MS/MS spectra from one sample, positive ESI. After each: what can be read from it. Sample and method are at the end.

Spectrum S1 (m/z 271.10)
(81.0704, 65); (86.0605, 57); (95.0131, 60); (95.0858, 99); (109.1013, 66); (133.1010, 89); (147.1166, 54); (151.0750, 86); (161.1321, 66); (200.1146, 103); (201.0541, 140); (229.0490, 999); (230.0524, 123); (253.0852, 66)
Low-mass fragments fit 161.1321 C12H17+, 147.1166 C11H15+, 133.1010 C10H13+, 109.1013 C8H13+, 95.0858 C7H11+, 95.0131 C5H3O2+. It comes off at 549 s.

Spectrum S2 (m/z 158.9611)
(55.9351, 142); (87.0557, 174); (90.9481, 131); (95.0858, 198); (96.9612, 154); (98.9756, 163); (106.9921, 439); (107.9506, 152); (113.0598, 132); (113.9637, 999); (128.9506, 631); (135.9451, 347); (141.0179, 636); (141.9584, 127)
Unassigned. It comes off at 532 s.

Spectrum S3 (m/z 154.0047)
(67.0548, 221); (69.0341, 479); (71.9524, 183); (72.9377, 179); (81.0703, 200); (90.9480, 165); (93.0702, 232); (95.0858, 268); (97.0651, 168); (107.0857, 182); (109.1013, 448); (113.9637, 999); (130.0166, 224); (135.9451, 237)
Unknown. It comes off at 627 s.

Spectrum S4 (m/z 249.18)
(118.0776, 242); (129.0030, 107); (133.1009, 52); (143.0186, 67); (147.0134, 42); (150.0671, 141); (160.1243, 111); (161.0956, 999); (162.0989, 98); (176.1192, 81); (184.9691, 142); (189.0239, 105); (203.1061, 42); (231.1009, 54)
Unassigned. It comes off at 567 s.

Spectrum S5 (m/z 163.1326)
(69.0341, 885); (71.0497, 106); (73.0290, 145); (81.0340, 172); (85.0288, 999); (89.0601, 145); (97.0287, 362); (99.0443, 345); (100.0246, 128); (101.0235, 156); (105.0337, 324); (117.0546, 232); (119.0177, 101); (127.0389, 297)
Low-mass fragments fit 89.0601 C4H9O2+. It comes off at 583 s.

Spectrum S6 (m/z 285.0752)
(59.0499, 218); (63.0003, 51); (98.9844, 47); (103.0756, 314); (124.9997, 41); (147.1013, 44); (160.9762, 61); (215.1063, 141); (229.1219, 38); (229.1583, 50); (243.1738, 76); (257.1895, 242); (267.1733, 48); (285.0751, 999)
Low-mass fragments fit 147.1013 C7H15O3+, 103.0756 C5H11O2+. It comes off at 631 s.

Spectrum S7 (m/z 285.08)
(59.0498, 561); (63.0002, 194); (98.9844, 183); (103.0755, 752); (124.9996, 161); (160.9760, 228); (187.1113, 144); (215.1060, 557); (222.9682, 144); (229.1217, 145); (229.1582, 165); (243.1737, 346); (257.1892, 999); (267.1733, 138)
Low-mass fragments fit 103.0755 C5H11O2+. It comes off at 693 s.

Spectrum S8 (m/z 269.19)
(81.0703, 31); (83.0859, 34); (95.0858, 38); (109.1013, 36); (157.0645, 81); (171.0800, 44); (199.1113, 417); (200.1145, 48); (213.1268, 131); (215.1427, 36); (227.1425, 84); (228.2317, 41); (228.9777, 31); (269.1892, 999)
Low-mass fragments fit 109.1013 C8H13+, 95.0858 C7H11+. It comes off at 677 s.

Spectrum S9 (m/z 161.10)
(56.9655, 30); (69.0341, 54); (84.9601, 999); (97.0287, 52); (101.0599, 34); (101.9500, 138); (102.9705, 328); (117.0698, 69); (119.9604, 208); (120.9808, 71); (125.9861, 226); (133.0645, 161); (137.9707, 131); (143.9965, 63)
Unknown. It comes off at 644 s.

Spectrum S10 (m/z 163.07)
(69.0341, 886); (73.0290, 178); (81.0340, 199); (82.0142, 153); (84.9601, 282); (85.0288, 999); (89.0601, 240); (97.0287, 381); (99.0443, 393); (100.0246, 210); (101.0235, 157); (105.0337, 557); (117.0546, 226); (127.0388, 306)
Low-mass fragments fit 117.0546 C5H9O3+, 101.0235 C4H5O3+, 89.0601 C4H9O2+. Often a marker: 89.0601 (polyethylene glycol unit); isomers are possible. It comes off at 708 s.

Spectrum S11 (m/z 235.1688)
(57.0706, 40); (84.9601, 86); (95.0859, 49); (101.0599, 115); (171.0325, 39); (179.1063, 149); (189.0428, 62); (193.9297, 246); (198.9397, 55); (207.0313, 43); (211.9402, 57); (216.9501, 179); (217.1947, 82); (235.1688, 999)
Low-mass fragments fit 101.0599 C5H9O2+. It comes off at 740 s.

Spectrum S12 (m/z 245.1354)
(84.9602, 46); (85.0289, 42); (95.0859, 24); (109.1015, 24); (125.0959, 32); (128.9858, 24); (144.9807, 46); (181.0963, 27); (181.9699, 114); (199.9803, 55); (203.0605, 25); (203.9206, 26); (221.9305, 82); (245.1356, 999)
Unassigned. It comes off at 551 s.

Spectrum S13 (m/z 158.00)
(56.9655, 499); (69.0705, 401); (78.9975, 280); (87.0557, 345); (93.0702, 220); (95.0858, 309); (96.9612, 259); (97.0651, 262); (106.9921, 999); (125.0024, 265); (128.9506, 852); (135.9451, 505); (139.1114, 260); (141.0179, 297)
Unknown. It comes off at 724 s.

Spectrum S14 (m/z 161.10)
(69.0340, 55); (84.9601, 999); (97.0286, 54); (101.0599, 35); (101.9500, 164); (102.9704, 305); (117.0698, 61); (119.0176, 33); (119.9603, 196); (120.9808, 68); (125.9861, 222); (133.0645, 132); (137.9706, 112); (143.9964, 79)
Not annotated. It comes off at 593 s.

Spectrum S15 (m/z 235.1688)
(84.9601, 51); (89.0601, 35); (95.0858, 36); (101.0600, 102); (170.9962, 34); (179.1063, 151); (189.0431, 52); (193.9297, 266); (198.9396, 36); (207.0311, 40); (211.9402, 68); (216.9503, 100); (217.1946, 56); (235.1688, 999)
Low-mass fragments fit 101.0600 C5H9O2+, 95.0858 C7H11+. It comes off at 653 s.

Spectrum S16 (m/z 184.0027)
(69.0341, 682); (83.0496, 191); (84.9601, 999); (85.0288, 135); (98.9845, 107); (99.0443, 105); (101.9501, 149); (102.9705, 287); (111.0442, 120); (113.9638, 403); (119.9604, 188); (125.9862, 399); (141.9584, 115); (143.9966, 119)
Not annotated. It comes off at 654 s.

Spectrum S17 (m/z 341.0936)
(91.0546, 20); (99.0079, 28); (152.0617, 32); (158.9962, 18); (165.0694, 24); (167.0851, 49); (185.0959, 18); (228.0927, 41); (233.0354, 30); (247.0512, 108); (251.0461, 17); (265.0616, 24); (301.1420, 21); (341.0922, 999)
Low-mass fragments fit 99.0079 C4H3O3+. It comes off at 768 s.

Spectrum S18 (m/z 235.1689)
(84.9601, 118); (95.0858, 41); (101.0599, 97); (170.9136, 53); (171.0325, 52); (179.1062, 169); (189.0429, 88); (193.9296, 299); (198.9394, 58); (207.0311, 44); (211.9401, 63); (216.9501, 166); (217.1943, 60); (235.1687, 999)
Low-mass fragments fit 101.0599 C5H9O2+, 95.0858 C7H11+. It comes off at 612 s.

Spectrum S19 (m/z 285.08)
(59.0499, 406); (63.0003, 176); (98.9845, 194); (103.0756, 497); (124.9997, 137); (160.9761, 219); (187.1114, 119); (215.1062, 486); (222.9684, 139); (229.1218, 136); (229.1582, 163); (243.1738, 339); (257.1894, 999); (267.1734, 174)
Low-mass fragments fit 103.0756 C5H11O2+. It comes off at 735 s.

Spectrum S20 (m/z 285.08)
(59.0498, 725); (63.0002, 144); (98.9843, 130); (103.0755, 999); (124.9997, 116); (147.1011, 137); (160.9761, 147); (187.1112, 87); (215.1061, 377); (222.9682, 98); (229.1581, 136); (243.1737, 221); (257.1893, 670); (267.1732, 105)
Low-mass fragments fit 147.1011 C7H15O3+, 103.0755 C5H11O2+. It comes off at 590 s.

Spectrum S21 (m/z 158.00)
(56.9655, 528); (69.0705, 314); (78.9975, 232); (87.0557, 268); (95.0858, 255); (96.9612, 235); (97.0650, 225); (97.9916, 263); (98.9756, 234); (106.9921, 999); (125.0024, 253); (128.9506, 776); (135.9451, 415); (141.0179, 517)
No confident match or formula. It comes off at 598 s.

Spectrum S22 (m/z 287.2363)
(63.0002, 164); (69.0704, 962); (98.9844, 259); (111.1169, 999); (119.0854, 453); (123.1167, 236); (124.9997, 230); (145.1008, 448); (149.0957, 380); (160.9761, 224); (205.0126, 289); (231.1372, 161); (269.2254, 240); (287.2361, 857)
Low-mass fragments fit 149.0957 C10H13O+, 145.1008 C11H13+, 123.1167 C9H15+, 119.0854 C9H11+, 111.1169 C8H15+. It comes off at 605 s.

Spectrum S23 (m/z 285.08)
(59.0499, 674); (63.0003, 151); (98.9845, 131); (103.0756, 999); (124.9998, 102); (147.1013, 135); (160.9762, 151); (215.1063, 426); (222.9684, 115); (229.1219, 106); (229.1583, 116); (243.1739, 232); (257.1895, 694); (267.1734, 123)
Low-mass fragments fit 147.1013 C7H15O3+, 103.0756 C5H11O2+. It comes off at 549 s.

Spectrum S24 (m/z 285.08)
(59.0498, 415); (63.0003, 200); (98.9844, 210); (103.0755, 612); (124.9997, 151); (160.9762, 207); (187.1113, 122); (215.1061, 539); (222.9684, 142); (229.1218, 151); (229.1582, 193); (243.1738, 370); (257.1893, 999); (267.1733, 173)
Low-mass fragments fit 103.0755 C5H11O2+. It comes off at 777 s.

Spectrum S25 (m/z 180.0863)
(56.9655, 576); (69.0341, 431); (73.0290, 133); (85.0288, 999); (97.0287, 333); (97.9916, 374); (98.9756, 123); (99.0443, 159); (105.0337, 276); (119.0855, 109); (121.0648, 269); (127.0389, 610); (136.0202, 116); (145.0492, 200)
No confident match or formula. It comes off at 761 s.

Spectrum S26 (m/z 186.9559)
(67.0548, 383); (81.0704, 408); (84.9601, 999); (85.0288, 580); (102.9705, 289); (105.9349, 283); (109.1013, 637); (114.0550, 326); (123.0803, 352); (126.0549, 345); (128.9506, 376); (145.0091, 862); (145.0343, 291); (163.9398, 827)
Not annotated. It comes off at 579 s.

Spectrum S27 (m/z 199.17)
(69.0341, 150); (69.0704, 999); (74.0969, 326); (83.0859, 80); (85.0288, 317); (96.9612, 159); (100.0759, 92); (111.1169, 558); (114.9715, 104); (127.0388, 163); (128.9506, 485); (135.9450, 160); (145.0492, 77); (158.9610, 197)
Low-mass fragments fit 111.1169 C8H15+. It comes off at 599 s.

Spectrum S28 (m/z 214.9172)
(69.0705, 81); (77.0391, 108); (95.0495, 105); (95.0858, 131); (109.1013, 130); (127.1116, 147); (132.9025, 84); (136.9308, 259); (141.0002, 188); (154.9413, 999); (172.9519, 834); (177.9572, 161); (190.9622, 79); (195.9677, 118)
No annotation. It comes off at 667 s.

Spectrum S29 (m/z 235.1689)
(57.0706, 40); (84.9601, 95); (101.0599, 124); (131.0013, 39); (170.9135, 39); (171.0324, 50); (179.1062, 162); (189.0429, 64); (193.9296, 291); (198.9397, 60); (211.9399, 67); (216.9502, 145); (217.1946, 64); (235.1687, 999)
Low-mass fragments fit 101.0599 C5H9O2+. It comes off at 577 s.

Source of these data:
Organism or sample type: Aspergillus wentii
Acquired on: Q Exactive
Data set: FAC-MS A terreus
Tags: FAC-MS
Repository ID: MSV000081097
